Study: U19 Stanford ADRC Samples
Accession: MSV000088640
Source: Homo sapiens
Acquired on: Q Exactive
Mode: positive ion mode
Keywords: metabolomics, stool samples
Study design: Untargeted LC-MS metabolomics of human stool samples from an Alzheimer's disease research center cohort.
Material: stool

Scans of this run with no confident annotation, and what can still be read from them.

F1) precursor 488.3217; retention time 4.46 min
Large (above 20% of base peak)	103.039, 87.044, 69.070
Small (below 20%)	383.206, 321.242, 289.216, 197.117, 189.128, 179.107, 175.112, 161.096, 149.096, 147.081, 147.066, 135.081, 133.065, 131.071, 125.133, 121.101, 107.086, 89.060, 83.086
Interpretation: Likely formula C25H42O8 ([M+NH4]+, ion C25H46NO8+).
Annotated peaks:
321.242 = C20H33O3+
197.117 = C11H17O3+
189.128 = C13H17O+
179.107 = C11H15O2+
175.112 = C12H15O+
161.096 = C11H13O+
149.096 = C10H13O+
147.081 = C10H11O+
147.066 = C6H11O4+
135.081 = C9H11O+
133.065 = C9H9O+
131.071 = C6H11O3+
125.133 = C9H17+
121.101 = C9H13+
107.086 = C8H11+
103.039 = C4H7O3+
89.060 = C4H9O2+
87.044 = C4H7O2+
83.086 = C6H11+
69.070 = C5H9+

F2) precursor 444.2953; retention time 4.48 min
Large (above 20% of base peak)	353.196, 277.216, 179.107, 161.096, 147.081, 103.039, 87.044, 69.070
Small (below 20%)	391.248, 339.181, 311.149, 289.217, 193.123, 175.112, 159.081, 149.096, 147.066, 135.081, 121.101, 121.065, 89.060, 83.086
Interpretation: Ion formula probably C23H42NO7+. This spectrum alone may not be enough to confirm it.
Annotated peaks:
391.248 = C23H35O5+ (loss of 2 H2O + NH3)
277.216 = C18H29O2+
193.123 = C12H17O2+
179.107 = C11H15O2+
175.112 = C12H15O+
161.096 = C11H13O+
159.081 = C11H11O+
149.096 = C10H13O+
147.081 = C10H11O+
147.066 = C6H11O4+
135.081 = C9H11O+
121.101 = C9H13+
121.065 = C8H9O+
103.039 = C4H7O3+
89.060 = C4H9O2+
87.044 = C4H7O2+
83.086 = C6H11+
69.070 = C5H9+

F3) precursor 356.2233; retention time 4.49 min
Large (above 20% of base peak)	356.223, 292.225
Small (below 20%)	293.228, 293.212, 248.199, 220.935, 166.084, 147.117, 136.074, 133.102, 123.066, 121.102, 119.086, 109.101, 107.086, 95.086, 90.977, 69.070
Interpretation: Likely formula C17H35NO3S ([M+Na]+, ion C17H35NNaO3S+).
Annotated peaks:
356.223 = C17H35NNaO3S+ precursor
292.225 = C16H31NNaO2+ (loss of CH4OS)
248.199 = C14H27NNaO+
166.084 = C7H13NNaO2+
147.117 = C11H15+
136.074 = C6H11NNaO+
133.102 = C10H13+
121.102 = C9H13+
119.086 = C9H11+
109.101 = C8H13+
107.086 = C8H11+
95.086 = C7H11+
69.070 = C5H9+

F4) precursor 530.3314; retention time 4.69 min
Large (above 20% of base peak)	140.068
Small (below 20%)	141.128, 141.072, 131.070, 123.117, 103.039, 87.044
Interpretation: Fragments with one fitting formula: 141.128 C9H17O+, 103.039 C4H7O3+, 87.044 C4H7O2+.

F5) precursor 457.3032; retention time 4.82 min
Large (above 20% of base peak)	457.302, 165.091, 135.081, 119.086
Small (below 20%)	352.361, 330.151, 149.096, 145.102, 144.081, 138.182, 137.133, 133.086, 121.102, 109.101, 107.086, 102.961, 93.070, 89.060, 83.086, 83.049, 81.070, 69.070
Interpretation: Fragments with one fitting formula: 149.096 C10H13O+, 145.102 C11H13+, 144.081 C10H10N+, 137.133 C10H17+, 135.081 C9H11O+, 133.086 C6H13O3+, 121.102 C9H13+, 119.086 C9H11+, 109.101 C8H13+, 107.086 C8H11+, 93.070 C7H9+, 89.060 C4H9O2+, 83.086 C6H11+, 83.049 C5H7O+, 81.070 C6H9+, 69.070 C5H9+.

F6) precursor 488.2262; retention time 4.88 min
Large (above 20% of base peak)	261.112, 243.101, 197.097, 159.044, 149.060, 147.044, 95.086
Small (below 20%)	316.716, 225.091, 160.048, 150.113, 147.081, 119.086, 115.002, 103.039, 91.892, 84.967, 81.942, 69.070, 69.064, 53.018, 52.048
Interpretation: Fragments with one fitting formula: 150.113 C6H16NO3+, 119.086 C9H11+, 103.039 C4H7O3+, 95.086 C7H11+, 69.070 C5H9+. Formula candidates: C24H35NNaO8+ 0.19.

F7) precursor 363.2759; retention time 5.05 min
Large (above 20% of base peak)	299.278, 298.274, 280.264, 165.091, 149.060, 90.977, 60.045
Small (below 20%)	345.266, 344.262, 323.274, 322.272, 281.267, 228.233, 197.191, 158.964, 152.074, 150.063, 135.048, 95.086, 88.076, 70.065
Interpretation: Fragments with one fitting formula: 95.086 C7H11+, 88.076 C4H10NO+, 70.065 C4H8N+, 60.045 C2H6NO+.

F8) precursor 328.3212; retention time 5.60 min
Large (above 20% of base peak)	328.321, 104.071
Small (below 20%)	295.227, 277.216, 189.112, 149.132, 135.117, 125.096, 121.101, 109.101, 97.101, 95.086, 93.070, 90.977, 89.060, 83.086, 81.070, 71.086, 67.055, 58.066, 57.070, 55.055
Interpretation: Ion formula probably C20H42NO2+.
Annotated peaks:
328.321 = C20H42NO2+ precursor
149.132 = C11H17+
135.117 = C10H15+
125.096 = C8H13O+
121.101 = C9H13+
109.101 = C8H13+
104.071 = C4H10NO2+
97.101 = C7H13+
95.086 = C7H11+
93.070 = C7H9+
83.086 = C6H11+
81.070 = C6H9+
71.086 = C5H11+
67.055 = C5H7+
58.066 = C3H8N+
57.070 = C4H9+
55.055 = C4H7+

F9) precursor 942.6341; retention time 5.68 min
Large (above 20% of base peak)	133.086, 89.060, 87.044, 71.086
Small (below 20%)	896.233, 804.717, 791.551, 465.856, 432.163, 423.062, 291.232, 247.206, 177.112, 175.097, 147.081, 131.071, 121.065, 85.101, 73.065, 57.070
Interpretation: [M+NH4]+ of C47H88O17; a weak lead is CCCCCCCCCc1ccc(OCCOCCOCCOCCOCCOCCOCCOCCOCCOCCOCCOCCOCCOCCOCCOCCO)cc1 or something close to it.
Ranked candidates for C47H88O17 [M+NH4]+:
CCCCCCCCCc1ccc(OCCOCCOCCOCCOCCOCCOCCOCCOCCOCCOCCOCCOCCOCCOCCOCCO)cc1, p=0.37
CCCCCCC(C)(C)c1ccc(OCCOCCOCCOCCOCCOCCOCCOCCOCCOCCOCCOCCOCCOCCOCCOCCO)cc1, p=0.07
CCCCCC(C)(CC)c1ccc(OCCOCCOCCOCCOCCOCCOCCOCCOCCOCCOCCOCCOCCOCCOCCOCCO)cc1, p=0.06
CCCC(C)(CC(C)C)c1ccc(OCCOCCOCCOCCOCCOCCOCCOCCOCCOCCOCCOCCOCCOCCOCCOCCO)cc1, p=0.06
none of these, p=0.44
Annotated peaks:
791.551 = C42H79O13+
423.062 = C11H19O17+
291.232 = C19H31O2+
247.206 = C17H27O+
177.112 = C8H17O4+
175.097 = C8H15O4+
147.081 = C10H11O+
133.086 = C6H13O3+
131.071 = C6H11O3+
121.065 = C8H9O+
89.060 = C4H9O2+
87.044 = C4H7O2+
85.101 = C6H13+
73.065 = C4H9O+
71.086 = C5H11+
57.070 = C4H9+

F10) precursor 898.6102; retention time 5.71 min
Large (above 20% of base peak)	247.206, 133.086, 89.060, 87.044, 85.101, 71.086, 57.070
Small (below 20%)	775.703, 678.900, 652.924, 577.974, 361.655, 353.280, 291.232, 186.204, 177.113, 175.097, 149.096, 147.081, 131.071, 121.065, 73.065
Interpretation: [M+NH4]+ of C45H84O16; a weak lead is CCCCCCCCCc1ccc(OCCOCCOCCOCCOCCOCCOCCOCCOCCOCCOCCOCCOCCOCCOCCO)cc1 or something close to it. Likely class: Phenol ethers.
Ranked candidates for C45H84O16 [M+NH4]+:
CCCCCCCCCc1ccc(OCCOCCOCCOCCOCCOCCOCCOCCOCCOCCOCCOCCOCCOCCOCCO)cc1, p=0.38
CCCCCCCCCc1ccccc1OCCOCCOCCOCCOCCOCCOCCOCCOCCOCCOCCOCCOCCOCCOCCO, p=0.06
CCC(C)CCC(CC)c1ccc(OCCOCCOCCOCCOCCOCCOCCOCCOCCOCCOCCOCCOCCOCCOCCO)cc1, p=0.04
CCCCCCC(C)(C)c1ccc(OCCOCCOCCOCCOCCOCCOCCOCCOCCOCCOCCOCCOCCOCCOCCO)cc1, p=0.04
CCCCCC(C)(CC)c1ccc(OCCOCCOCCOCCOCCOCCOCCOCCOCCOCCOCCOCCOCCOCCOCCO)cc1, p=0.03
none of these, p=0.45
Annotated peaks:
291.232 = C19H31O2+
247.206 = C17H27O+
177.113 = C8H17O4+
175.097 = C8H15O4+
149.096 = C10H13O+
147.081 = C10H11O+
133.086 = C6H13O3+
131.071 = C6H11O3+
121.065 = C8H9O+
89.060 = C4H9O2+
87.044 = C4H7O2+
85.101 = C6H13+
73.065 = C4H9O+
71.086 = C5H11+
57.070 = C4H9+

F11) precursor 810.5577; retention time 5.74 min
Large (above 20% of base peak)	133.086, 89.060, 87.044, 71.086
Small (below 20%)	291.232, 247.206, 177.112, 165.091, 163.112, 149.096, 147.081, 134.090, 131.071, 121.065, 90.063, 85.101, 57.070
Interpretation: [M+NH4]+ of C41H76O14; a weak lead is CCCCCCCCCc1ccc(OCCOCCOCCOCCOCCOCCOCCOCCOCCOCCOCCOCCOCCO)cc1 or something close to it.
Ranked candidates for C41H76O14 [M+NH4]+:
CCCCCCCCCc1ccc(OCCOCCOCCOCCOCCOCCOCCOCCOCCOCCOCCOCCOCCO)cc1, p=0.23
CCCCCCC(C)(C)c1ccc(OCCOCCOCCOCCOCCOCCOCCOCCOCCOCCOCCOCCOCCO)cc1, p=0.05
CCC(C)CCC(CC)c1ccc(OCCOCCOCCOCCOCCOCCOCCOCCOCCOCCOCCOCCOCCO)cc1, p=0.05
CCCCCC(C)(CC)c1ccc(OCCOCCOCCOCCOCCOCCOCCOCCOCCOCCOCCOCCOCCO)cc1, p=0.03
none of these, p=0.64
Annotated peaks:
291.232 = C19H31O2+
247.206 = C17H27O+
177.112 = C8H17O4+
165.091 = C10H13O2+
163.112 = C11H15O+
149.096 = C10H13O+
147.081 = C10H11O+
133.086 = C6H13O3+
131.071 = C6H11O3+
121.065 = C8H9O+
89.060 = C4H9O2+
87.044 = C4H7O2+
85.101 = C6H13+
71.086 = C5H11+
57.070 = C4H9+

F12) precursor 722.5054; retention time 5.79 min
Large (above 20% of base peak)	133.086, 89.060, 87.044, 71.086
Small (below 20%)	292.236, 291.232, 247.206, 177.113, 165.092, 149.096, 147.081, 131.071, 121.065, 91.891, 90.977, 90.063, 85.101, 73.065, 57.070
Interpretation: [M+NH4]+ of C37H68O12; a weak lead is CCCCCCCCCc1ccc(OCCOCCOCCOCCOCCOCCOCCOCCOCCOCCOCCO)cc1 or something close to it.
Ranked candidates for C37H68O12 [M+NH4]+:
CCCCCCCCCc1ccc(OCCOCCOCCOCCOCCOCCOCCOCCOCCOCCOCCO)cc1, p=0.37
CCCCCCC(C)(C)c1ccc(OCCOCCOCCOCCOCCOCCOCCOCCOCCOCCOCCO)cc1, p=0.11
CCC(C)CCC(CC)c1ccc(OCCOCCOCCOCCOCCOCCOCCOCCOCCOCCOCCO)cc1, p=0.06
none of these, p=0.46
Annotated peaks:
291.232 = C19H31O2+
247.206 = C17H27O+
177.113 = C8H17O4+
165.092 = C10H13O2+
149.096 = C10H13O+
147.081 = C10H11O+
133.086 = C6H13O3+
131.071 = C6H11O3+
121.065 = C8H9O+
89.060 = C4H9O2+
87.044 = C4H7O2+
85.101 = C6H13+
73.065 = C4H9O+
71.086 = C5H11+
57.070 = C4H9+

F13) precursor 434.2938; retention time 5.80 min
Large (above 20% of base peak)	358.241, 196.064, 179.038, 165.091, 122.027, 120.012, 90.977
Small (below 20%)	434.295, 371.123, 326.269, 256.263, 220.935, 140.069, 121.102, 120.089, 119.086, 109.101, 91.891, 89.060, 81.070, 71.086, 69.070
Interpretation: Likely formula C22H43NO5S ([M+H]+, ion C22H44NO5S+).
Ranked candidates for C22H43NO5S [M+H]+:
CCCCCCCCCCCCCCCC(=O)NC(CSCC(O)CO)C(=O)O, p=0.33
CCCCCCCCCCCCCCCC(=O)NC(CSC(C)C(O)O)C(=O)O, p=0.07
none of these, p=0.60
Annotated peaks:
434.295 = C22H44NO5S+ precursor
358.241 = C19H36NO3S+ (loss of C3H8O2)
326.269 = C19H36NO3+
256.263 = C16H34NO+
196.064 = C6H14NO4S+
179.038 = C6H11O4S+
165.091 = C10H13O2+
122.027 = C3H8NO2S+
121.102 = C9H13+
120.012 = C3H6NO2S+
119.086 = C9H11+
109.101 = C8H13+
81.070 = C6H9+
71.086 = C5H11+
69.070 = C5H9+

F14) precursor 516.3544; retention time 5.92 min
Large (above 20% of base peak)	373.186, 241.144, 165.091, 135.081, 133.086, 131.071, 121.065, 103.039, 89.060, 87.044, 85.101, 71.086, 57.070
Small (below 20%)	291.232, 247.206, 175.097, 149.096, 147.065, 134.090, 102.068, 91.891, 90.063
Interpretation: [M+NH4]+ of C27H46O8; a weak lead is CCCCCCCCCc1ccc(OCCOCCOCCOCCOCCOCC(=O)O)cc1 or something close to it.
Ranked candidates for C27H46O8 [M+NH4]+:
CCCCCCCCCc1ccc(OCCOCCOCCOCCOCCOCC(=O)O)cc1, p=0.34
CCCCCCC(C)(C)c1ccc(OCCOCCOCCOCCOCCOCC(=O)O)cc1 (in silico), p=0.03
none of these, p=0.63
Annotated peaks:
373.186 = C18H29O8+
291.232 = C19H31O2+
247.206 = C17H27O+
241.144 = C13H21O4+
175.097 = C8H15O4+
165.091 = C10H13O2+
149.096 = C10H13O+
147.065 = C6H11O4+
135.081 = C9H11O+
131.071 = C6H11O3+
121.065 = C8H9O+
103.039 = C4H7O3+
87.044 = C4H7O2+
85.101 = C6H13+
71.086 = C5H11+
57.070 = C4H9+

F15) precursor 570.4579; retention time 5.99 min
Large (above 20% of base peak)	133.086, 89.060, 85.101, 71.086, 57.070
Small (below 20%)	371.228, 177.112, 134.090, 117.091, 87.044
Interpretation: [M+NH4]+ of C29H60O9; a weak lead is CCCCCCCCCCCCCOCCOCCOCCOCCOCCOCCOCCOCCO or something close to it. Likely class: Organooxygen compounds.
Ranked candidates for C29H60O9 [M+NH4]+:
CCCCCCCCCCCCCOCCOCCOCCOCCOCCOCCOCCOCCO, p=0.41
CC(C)CCCCCCCCCCOCCOCCOCCOCCOCCOCCOCCOCCO, p=0.10
none of these, p=0.49
Annotated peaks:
371.228 = C16H35O9+
177.112 = C8H17O4+
133.086 = C6H13O3+
117.091 = C6H13O2+
89.060 = C4H9O2+
87.044 = C4H7O2+
85.101 = C6H13+
71.086 = C5H11+
57.070 = C4H9+

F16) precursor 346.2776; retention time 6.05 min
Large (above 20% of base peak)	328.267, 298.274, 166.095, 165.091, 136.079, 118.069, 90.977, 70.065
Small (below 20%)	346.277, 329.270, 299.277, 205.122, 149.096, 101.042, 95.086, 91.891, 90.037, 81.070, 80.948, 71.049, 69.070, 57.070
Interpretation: Likely formula C19H39NO2S ([M+H]+, ion C19H40NO2S+).
Annotated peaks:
346.277 = C19H40NO2S+ precursor
328.267 = C19H38NOS+ (loss of H2O)
298.274 = C18H36NO2+ (loss of CH4S)
149.096 = C10H13O+
136.079 = C5H14NOS+
118.069 = C5H12NS+
101.042 = C5H9S+
95.086 = C7H11+
90.037 = C3H8NS+
81.070 = C6H9+
71.049 = C4H7O+
70.065 = C4H8N+
69.070 = C5H9+
57.070 = C4H9+

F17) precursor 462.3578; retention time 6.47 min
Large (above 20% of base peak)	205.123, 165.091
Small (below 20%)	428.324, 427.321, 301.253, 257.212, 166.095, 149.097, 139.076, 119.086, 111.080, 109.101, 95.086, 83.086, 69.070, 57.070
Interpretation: Ion formula probably C28H48NO4+.
Annotated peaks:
427.321 = C28H43O3+ (loss of H2O + NH3)
301.253 = C21H33O+
257.212 = C15H29O3+
205.123 = C13H17O2+
165.091 = C10H13O2+
149.097 = C10H13O+
139.076 = C8H11O2+
119.086 = C9H11+
111.080 = C7H11O+
109.101 = C8H13+
95.086 = C7H11+
83.086 = C6H11+
69.070 = C5H9+
57.070 = C4H9+
